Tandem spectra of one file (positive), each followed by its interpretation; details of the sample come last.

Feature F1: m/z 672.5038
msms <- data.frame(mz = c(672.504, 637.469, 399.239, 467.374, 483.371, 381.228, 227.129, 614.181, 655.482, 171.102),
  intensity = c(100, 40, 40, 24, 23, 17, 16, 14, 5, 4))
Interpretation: Ion formula probably C37H70NO9+. It comes off at 210 s.
Assigned peaks: 171.102 C9H15O3+; 227.129 C12H19O4+; 399.239 C21H35O7+; 467.374 C28H51O5+; 483.371 C28H51O6+; 637.469 C37H65O8+ (H2O + NH3 lost); 655.482 C37H67O9+ (NH3 lost); 672.504 C37H70NO9+ precursor

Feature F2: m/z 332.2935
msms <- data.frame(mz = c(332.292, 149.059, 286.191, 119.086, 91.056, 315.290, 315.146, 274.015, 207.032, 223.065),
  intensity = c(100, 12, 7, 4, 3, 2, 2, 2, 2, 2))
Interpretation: Ion formula probably C20H39NNaO+. This ion alone may not settle the call. It comes off at 212 s.

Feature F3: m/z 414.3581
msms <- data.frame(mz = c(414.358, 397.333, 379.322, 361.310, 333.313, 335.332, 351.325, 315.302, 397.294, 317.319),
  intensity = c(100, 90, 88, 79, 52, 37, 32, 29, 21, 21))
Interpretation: Precursor loses NH3 to 397.333, H2O + NH3 to 379.322. Candidate ion formulas, none certain: C24H48NO4+ 0.89. Assuming C24H48NO4+: fragment formulas: 397.333 C24H45O4+, 379.322 C24H43O3+, 361.310 C24H41O2+, 351.325 C23H43O2+, 335.332 C23H43O+, 317.319 C23H41+. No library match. It comes off at 214 s.

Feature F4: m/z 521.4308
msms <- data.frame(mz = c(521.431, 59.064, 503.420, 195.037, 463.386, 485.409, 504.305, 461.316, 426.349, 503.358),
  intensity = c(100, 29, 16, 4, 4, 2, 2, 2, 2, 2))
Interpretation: Composition C31H57N2O4+; not identified further. This ion alone may not settle the call. It comes off at 215 s.

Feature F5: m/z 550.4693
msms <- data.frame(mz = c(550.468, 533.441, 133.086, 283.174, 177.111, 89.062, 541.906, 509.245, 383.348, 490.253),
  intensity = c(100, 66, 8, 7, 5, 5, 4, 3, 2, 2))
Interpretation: Tentatively CCCCCCCCC=CCCCCCCCCOCCOCCOCCOCCOCCOCCO or a related isomer (C30H60O7, [M+NH4]+). It comes off at 215 s.
Assigned peaks: 283.174 C12H27O7+; 533.441 C30H61O7+ (NH3 lost); 550.468 C30H64NO7+ precursor
Candidates for C30H60O7 [M+NH4]+, with the chance of each: CCCCCCCCC=CCCCCCCCCOCCOCCOCCOCCOCCOCCO 0.51; other 0.49

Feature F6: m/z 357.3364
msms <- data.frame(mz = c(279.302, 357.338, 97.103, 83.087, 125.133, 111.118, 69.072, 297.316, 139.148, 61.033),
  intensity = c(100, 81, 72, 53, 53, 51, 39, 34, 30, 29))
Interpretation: Precursor loses C2H4O2 to 297.316. Small ions: 139.148 C10H19+, 125.133 C9H17+, 111.118 C8H15+. No formula scored well. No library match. It comes off at 216 s.

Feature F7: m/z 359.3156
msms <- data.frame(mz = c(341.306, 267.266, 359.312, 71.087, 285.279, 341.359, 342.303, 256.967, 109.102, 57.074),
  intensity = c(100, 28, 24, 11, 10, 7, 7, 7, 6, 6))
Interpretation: Tentatively the lipid MG 18:0 (C21H42O4, [M+H]+). A better scan would help confirm this. It comes off at 217 s.
Assigned peaks: 109.102 C8H13+; 285.279 C18H37O2+ (C3H6O2 lost); 341.306 C21H41O3+ (H2O lost); 359.312 C21H43O4+ precursor

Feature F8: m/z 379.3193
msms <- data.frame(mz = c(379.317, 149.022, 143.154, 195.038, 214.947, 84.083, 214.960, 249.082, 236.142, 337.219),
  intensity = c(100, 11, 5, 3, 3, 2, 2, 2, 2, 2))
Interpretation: Small ions: 143.154 C8H19N2+. No formula scored well. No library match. It comes off at 217 s.

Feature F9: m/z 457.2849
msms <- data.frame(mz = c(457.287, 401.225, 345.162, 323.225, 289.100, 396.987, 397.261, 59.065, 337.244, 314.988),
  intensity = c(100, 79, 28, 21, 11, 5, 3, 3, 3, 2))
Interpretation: Ion formula probably C28H42O3P+. A better scan would help confirm this. It comes off at 218 s.
Assigned peaks: 289.100 C16H18O3P+; 345.162 C20H26O3P+; 401.225 C24H34O3P+ (C4H8 lost); 457.287 C28H42O3P+ precursor
Candidates for C28H41O3P [M+H]+, with the chance of each: CC(C)(C)c1cc(C(C)(C)C)c2op(O)oc3c(C(C)(C)C)cc(C(C)(C)C)cc3c2c1 0.15; other 0.85

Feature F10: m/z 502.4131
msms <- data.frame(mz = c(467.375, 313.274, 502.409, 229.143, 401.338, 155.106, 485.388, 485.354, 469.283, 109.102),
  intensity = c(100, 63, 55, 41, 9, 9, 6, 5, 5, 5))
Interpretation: Ion formula probably C28H56NO6+. It comes off at 218 s.
Assigned peaks: 109.102 C8H13+; 229.143 C12H21O4+; 313.274 C19H37O3+; 467.375 C28H51O5+ (H2O + NH3 lost); 502.409 C28H56NO6+ precursor

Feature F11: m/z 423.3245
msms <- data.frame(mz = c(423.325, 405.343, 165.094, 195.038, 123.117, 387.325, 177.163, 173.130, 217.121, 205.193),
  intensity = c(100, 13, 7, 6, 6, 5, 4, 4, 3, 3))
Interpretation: Ion formula probably C27H44NaO2+. This ion alone may not settle the call. It comes off at 219 s.

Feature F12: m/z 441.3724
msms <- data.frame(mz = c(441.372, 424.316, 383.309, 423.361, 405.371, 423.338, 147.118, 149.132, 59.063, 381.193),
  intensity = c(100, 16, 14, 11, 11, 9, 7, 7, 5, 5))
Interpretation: Ion formula probably C30H49O2+. It comes off at 219 s.

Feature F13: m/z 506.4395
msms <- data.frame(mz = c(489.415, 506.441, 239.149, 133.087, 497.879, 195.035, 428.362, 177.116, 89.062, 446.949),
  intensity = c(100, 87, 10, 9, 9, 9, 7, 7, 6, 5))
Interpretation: Precursor loses NH3 to 489.415. Candidate ion formulas, none certain: C28H60NO6+ 0.72. Assuming C28H60NO6+: fragments: 489.415 C28H57O6+, 239.149 C10H23O6+. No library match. It comes off at 220 s.

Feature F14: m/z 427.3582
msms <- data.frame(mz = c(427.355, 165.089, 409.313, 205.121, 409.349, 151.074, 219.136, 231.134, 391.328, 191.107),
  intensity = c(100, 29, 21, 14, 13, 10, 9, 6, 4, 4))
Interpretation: Precursor loses H2O to 409.349. No formula scored well. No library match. It comes off at 222 s.

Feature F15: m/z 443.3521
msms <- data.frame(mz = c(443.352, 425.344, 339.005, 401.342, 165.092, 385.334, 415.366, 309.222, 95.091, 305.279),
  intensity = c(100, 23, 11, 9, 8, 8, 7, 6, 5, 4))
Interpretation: Composition C29H47O3+; not identified further. It comes off at 222 s.

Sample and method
Sample origin: Homo sapiens
Material: white subcutaneous adipose tissue
Method: QTOF positive mode
Dataset: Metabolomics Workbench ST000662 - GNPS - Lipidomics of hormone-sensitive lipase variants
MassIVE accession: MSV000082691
